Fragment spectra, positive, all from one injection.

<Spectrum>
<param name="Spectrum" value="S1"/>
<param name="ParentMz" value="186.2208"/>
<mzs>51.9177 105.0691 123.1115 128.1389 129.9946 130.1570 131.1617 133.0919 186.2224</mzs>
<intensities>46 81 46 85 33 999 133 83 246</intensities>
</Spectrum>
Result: Ion formula C12H28N+; adduct and structure open. A better scan would help confirm this. Much of the strong signal is not assigned to this ion. Elutes at 445 s.

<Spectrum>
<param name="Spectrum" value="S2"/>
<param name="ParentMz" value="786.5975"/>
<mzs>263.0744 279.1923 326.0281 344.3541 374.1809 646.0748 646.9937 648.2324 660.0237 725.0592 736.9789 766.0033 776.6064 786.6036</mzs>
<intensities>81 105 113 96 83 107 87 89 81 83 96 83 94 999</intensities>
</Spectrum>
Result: Best ion formula, uncertain: C44H85NO8P+. A better scan would help confirm this. Elutes at 449 s.

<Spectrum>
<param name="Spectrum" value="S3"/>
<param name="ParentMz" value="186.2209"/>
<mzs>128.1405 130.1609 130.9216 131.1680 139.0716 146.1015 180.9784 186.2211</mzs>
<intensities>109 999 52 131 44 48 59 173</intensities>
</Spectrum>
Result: Best ion formula, uncertain: C12H28N+. A better scan would help confirm this. Much of the strong signal is not assigned to this ion. Elutes at 449 s.

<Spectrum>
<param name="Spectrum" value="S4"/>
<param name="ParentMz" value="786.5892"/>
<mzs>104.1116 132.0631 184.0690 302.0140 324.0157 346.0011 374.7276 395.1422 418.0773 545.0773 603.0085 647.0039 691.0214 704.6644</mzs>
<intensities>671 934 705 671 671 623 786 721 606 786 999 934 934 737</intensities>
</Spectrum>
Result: Best ion formula, uncertain: C44H85NO8P+. A better scan would help confirm this. Elutes at 452 s.

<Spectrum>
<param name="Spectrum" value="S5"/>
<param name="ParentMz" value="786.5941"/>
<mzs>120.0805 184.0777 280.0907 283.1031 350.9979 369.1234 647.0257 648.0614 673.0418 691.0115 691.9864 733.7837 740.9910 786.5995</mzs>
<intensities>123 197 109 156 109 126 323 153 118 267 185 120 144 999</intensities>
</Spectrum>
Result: Best ion formula, uncertain: C44H85NO8P+. Elutes at 455 s.

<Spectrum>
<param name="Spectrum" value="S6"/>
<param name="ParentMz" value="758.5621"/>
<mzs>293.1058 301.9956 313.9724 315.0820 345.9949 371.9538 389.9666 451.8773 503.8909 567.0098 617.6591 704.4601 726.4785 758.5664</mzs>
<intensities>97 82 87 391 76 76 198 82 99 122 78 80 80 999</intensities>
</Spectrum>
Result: Best ion formula, uncertain: C42H81NO8P+. Elutes at 461 s.

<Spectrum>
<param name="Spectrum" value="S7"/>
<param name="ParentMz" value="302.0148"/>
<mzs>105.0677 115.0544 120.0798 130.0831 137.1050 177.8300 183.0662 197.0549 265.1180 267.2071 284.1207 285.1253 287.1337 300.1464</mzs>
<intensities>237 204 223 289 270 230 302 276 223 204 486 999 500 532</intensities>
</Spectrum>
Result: Not annotated. Elutes at 465 s.

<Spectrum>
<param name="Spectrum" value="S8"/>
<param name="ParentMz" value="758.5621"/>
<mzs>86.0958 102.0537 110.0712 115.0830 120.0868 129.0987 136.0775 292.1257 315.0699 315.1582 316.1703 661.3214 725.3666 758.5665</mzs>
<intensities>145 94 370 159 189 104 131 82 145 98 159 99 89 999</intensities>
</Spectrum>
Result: Best ion formula, uncertain: C42H81NO8P+. A better scan would help confirm this. Elutes at 468 s.

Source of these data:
Source: Homo sapiens
MS platform: micrOTOF-Q II
Study design: Metabolomics and lipidomics of cells infected with SARS-CoV-2 to find biomarkers of the inflammatory condition.
This injection: method: HPLC-MS, micrOTOF-Q II
Dataset: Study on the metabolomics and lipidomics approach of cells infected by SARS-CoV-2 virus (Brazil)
